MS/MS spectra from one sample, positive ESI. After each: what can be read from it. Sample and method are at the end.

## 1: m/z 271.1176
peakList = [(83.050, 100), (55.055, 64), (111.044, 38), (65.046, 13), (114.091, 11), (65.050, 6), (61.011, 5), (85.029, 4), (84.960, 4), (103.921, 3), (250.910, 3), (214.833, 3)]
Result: By mass alone: 114.091 C6H12NO+, 111.044 C6H7O2+, 83.050 C5H7O+. RT 2.0 min.

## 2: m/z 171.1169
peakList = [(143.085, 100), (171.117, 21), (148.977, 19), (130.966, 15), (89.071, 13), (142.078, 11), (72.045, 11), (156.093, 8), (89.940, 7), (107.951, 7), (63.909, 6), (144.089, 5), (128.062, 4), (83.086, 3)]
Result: By mass alone: 143.085 C11H11+. RT 3.0 min.

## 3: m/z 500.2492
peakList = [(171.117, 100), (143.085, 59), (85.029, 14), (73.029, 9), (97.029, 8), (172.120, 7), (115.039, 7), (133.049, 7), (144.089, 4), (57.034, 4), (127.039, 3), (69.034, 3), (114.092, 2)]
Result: By mass alone: 143.085 C11H11+, 115.039 C5H7O3+, 97.029 C5H5O2+, 85.029 C4H5O2+, 73.029 C3H5O2+. RT 3.0 min.

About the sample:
Organism or sample type: Euphorbiaceae
MS platform: Q-Exactive Plus
Preparation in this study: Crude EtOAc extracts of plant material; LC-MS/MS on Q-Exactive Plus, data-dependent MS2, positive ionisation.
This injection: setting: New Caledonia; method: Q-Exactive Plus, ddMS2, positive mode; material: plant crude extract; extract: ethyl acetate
Dataset: New Caledonian Euphorbiaceae part2
MassIVE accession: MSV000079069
